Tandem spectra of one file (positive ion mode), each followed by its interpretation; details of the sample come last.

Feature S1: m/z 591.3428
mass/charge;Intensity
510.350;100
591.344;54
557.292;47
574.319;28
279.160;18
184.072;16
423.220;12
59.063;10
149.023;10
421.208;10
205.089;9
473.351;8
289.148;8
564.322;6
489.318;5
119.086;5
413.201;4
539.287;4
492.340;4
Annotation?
Precursor loses NH3 to 574.319. Small ions: 119.086 C9H11+. Tentative formulas, best first: C32H51N2O6S+ (80% of fragment height). Retention 1.7 min.

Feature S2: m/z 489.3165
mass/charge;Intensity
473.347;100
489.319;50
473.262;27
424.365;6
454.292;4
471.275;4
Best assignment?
Tentative composition C24H50KO7+. Another ion of the same compound would help confirm this. Much of the strong signal is not assigned to this ion. Retention 1.7 min.

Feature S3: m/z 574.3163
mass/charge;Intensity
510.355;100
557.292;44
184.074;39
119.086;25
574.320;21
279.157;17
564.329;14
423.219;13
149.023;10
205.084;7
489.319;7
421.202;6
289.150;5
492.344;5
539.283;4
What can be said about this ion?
Precursor loses NH3 to 557.292. Small ions: 119.086 C9H11+. Tentative formulas, best first: C27H48N3O8S+ (92% of fragment height). Retention 1.7 min.

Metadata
Sample origin: Mus musculus
Method: QTOF positive mode
Sex: male
Material: retinal tissue
Time: 1 year old
Project: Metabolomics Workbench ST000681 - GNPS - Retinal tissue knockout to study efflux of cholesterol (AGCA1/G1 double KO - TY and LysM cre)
